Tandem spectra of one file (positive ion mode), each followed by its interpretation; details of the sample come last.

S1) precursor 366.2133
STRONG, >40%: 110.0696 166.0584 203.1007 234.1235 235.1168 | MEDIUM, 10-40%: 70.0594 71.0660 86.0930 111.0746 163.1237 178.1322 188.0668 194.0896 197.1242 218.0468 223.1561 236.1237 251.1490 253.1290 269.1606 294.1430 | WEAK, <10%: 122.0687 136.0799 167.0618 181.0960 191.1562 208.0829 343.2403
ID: Best ion formula, uncertain: C17H28N5O4+. Confidence 0.58. Eluted at 0.9 min.
Peak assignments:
294.1430 = C14H20N3O4+ (C3H8N2 lost)
269.1606 = C12H21N4O3+ (C5H7NO lost)
253.1290 = C11H17N4O3+
251.1490 = C12H19N4O2+
235.1168 = C11H15N4O2+
234.1235 = C12H16N3O2+
223.1561 = C11H19N4O+
208.0829 = C8H10N5O2+
197.1242 = C5H17N4O4+
191.1562 = C12H19N2+
188.0668 = C6H10N3O4+
181.0960 = C9H13N2O2+
178.1322 = C10H16N3+
163.1237 = C10H15N2+
110.0696 = C5H8N3+
Ranked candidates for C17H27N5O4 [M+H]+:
0.22 CCC(C)C(N)C(=O)NC(Cc1cnc[nH]1)C(=O)N1CCCC1C(=O)O
0.08 CCC(C)C(NC(=O)C(Cc1cnc[nH]1)NC(=O)C1CCCN1)C(=O)O
0.06 CC(C)CC(NC(=O)C(Cc1cnc[nH]1)NC(=O)C1CCCN1)C(=O)O
0.05 CCC(C)C(NC(=O)C(N)Cc1cnc[nH]1)C(=O)N1CCCC1C(=O)O
0.03 CC(C)CC(NC(=O)C(N)Cc1cnc[nH]1)C(=O)N1CCCC1C(=O)O
0.56 something else

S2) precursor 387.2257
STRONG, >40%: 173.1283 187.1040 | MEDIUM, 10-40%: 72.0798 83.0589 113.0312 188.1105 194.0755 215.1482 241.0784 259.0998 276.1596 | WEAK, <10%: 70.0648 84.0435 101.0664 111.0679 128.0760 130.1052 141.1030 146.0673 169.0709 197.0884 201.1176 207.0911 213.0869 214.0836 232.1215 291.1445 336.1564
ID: Ion formula C17H31N4O6+; adduct and structure open. A better scan would help confirm this. Eluted at 0.9 min.

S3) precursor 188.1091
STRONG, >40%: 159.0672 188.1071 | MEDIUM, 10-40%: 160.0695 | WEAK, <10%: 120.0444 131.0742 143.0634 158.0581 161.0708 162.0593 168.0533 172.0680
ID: Likely formula C12H13NO ([M+H]+, ion C12H14NO+). Confidence 0.81. Eluted at 2.6 min.
Peak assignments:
188.1071 = C12H14NO+ precursor
158.0581 = C10H8NO+ (C2H6 lost)
120.0444 = C7H6NO+ (C5H8 lost)
Ranked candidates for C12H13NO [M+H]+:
0.17 2-propylquinolin-4-ol, CCCc1cc(=O)c2ccccc2[nH]1
0.83 something else

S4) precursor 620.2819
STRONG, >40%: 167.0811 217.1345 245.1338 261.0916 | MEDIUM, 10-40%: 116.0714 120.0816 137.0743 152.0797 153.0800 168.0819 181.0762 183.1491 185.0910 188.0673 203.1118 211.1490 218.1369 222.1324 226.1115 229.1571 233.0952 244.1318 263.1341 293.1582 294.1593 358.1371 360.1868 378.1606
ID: Best ion formula, uncertain: C29H42N5O8S+. A better scan would help confirm this. Confidence 0.61. Eluted at 2.8 min.
Peak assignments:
188.0673 = C6H10N3O4+
185.0910 = C8H13N2O3+
183.1491 = C10H19N2O+
167.0811 = C8H11N2O2+
137.0743 = C4H13N2OS+
120.0816 = C8H10N+
116.0714 = C5H10NO2+
Ranked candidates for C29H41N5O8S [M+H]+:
0.12 CSCCC(NC(=O)C(N)CCC(=O)O)C(=O)N1CCCC1C(=O)NC(Cc1ccccc1)C(=O)N1CCCC1C(=O)O (in silico)
0.88 something else

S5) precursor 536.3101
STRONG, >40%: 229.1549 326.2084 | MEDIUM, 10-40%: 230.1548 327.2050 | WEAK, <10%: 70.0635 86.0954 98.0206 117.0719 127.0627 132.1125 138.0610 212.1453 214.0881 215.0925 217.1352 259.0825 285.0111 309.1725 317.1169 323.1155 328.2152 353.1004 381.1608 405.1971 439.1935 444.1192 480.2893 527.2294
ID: Likely formula C26H41N5O7 ([M+H]+, ion C26H42N5O7+). A better scan would help confirm this. Confidence 0.89. Eluted at 3.1 min.
Peak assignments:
405.1971 = C21H29N2O6+
323.1155 = C16H19O7+
317.1169 = C16H17N2O5+
230.1548 = C15H20NO+
229.1549 = C11H21N2O3+
217.1352 = C13H17N2O+
214.0881 = C13H12NO2+
212.1453 = C15H18N+
132.1125 = C5H14N3O+
86.0954 = C5H12N+
70.0635 = C4H8N+
Ranked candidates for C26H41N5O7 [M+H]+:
0.08 CCC(C)C(NC(=O)C1CCCN1C(=O)C1CCCN1C(=O)C(NC(=O)C1CCC(=O)N1)C(C)C)C(=O)O (in silico)
0.05 CC(C)CC(NC(=O)C1CCCN1C(=O)C1CCCN1C(=O)C(NC(=O)C1CCC(=O)N1)C(C)C)C(=O)O (in silico)
0.87 something else

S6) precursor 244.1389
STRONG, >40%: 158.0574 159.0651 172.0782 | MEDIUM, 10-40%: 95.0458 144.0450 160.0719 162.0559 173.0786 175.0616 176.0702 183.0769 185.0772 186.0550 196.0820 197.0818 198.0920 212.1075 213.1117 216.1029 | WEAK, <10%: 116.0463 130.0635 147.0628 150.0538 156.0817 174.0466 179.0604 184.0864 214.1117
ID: Reads as calcium adduct ion (CaC14H22N+). Confidence 0.63. Eluted at 3.5 min.

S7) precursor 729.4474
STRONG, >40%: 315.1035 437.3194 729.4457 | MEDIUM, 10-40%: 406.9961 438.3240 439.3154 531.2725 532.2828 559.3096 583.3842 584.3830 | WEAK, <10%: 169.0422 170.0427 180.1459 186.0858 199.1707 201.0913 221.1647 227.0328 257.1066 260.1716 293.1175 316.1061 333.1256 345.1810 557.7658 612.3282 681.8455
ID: Likely formula C36H66O13 ([M+Na]+, ion C36H66NaO13+). A better scan would help confirm this. Confidence 0.78. Eluted at 6.0 min.
Peak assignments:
729.4457 = C36H66NaO13+ precursor
531.2725 = C24H44NaO11+
437.3194 = C24H46NaO5+
201.0913 = C13H13O2+
199.1707 = C12H23O2+
Ranked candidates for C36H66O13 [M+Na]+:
0.35 CCCCCCCCCC(CC(=O)O)OC(=O)CC(CCCCCCCCC)OC1OC(C)C(O)C(O)C1OC1OC(C)C(O)C(O)C1O
0.65 something else

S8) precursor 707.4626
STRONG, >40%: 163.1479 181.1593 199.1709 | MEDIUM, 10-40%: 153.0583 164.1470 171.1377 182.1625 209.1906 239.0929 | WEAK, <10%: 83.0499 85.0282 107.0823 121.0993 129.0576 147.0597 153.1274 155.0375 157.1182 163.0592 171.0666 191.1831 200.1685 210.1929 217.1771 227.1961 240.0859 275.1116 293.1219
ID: Tentatively CCCCCCCCCC(CC(=O)O)OC(=O)CC(CCCCCCCCC)OC1OC(C)C(O)C(O)C1OC1OC(C)C(O)C(O)C1O or a related isomer (C36H66O13, [M+H]+). Confidence 0.50. Eluted at 6.0 min.
Peak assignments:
293.1219 = C12H21O8+
275.1116 = C12H19O7+
239.0929 = C12H15O5+
209.1906 = C14H25O+
199.1709 = C12H23O2+
181.1593 = C12H21O+
171.1377 = C10H19O2+
171.0666 = C8H11O4+
163.1479 = C12H19+
163.0592 = C6H11O5+
153.1274 = C10H17O+
121.0993 = C9H13+
85.0282 = C4H5O2+
83.0499 = C5H7O+
Ranked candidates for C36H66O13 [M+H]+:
0.13 CCCCCCCCCC(CC(=O)O)OC(=O)CC(CCCCCCCCC)OC1OC(C)C(O)C(O)C1OC1OC(C)C(O)C(O)C1O
0.87 something else

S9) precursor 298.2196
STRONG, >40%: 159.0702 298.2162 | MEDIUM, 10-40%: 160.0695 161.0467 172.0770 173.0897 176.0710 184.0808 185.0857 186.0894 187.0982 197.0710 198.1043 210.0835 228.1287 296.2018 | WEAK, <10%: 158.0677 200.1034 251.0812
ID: Best ion formula, uncertain: C20H28NO+. A better scan would help confirm this. Eluted at 6.7 min.

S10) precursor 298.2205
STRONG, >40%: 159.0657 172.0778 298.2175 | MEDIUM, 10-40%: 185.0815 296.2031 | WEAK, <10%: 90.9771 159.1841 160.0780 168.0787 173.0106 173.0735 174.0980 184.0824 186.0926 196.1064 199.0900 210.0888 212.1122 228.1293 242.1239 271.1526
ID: Best ion formula, uncertain: C20H28NO+. A better scan would help confirm this. Eluted at 7.5 min.

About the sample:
Source: Pseudomonas aeruginosa
Acquired on: microTOF LC
Genotype: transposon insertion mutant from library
Extract: ethyl acetate/methanol
Strain: PA14
Data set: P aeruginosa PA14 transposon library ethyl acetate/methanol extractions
Keywords: proteomics
